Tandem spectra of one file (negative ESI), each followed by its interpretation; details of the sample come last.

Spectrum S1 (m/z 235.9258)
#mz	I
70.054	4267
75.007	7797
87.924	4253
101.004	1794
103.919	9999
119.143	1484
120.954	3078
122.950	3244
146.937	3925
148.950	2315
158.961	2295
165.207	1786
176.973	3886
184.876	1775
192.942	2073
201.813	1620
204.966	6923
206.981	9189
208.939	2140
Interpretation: Likely inorganic or metal-containing ion. Estimated probability 0.80. Retention time: 1.0 min. Energy setting: 30.

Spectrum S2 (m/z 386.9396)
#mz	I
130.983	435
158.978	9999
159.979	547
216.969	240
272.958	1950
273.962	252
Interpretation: Likely inorganic or metal-containing ion. Estimated probability 0.80. Retention time: 1.0 min. Energy setting: 30.

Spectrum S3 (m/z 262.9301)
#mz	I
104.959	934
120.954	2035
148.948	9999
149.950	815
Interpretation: Likely inorganic or metal-containing ion. Estimated probability 0.80. Retention time: 1.0 min. Energy setting: 30.

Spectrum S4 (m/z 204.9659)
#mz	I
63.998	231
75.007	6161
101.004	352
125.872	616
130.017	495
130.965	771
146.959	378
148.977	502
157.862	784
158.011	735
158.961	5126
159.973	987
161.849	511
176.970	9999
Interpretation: Likely inorganic or metal-containing ion. Estimated probability 0.80. Retention time: 1.0 min. Energy setting: 30.

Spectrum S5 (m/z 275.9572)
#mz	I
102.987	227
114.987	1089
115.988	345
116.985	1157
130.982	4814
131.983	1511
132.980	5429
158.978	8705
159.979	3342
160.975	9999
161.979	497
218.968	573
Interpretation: Likely inorganic or metal-containing ion. Estimated probability 0.80. Retention time: 1.0 min. Energy setting: 30.

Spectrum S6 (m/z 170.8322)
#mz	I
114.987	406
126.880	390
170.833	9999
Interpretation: Likely inorganic or metal-containing ion. A better scan would help confirm this. Estimated probability 0.78. Retention time: 1.0 min. Energy setting: 30.

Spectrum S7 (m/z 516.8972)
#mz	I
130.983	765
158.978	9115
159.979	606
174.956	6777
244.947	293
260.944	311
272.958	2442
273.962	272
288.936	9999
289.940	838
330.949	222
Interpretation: Likely inorganic or metal-containing ion. Estimated probability 0.80. Retention time: 1.0 min. Energy setting: 30.

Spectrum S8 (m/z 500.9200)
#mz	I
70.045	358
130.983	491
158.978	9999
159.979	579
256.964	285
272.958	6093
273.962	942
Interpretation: Likely inorganic or metal-containing ion. Estimated probability 0.80. Retention time: 1.0 min. Energy setting: 30.

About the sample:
Species: Homo sapiens
Mass spectrometer: Agilent 6545 QTOF
Preparation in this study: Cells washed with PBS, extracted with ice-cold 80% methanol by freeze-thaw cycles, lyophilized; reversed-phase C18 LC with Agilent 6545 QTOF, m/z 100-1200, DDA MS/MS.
Genotype: control (empty vector)
Material: breast cancer cells
Extract: 80% methanol
Strain: MDA-MB-231
Sample: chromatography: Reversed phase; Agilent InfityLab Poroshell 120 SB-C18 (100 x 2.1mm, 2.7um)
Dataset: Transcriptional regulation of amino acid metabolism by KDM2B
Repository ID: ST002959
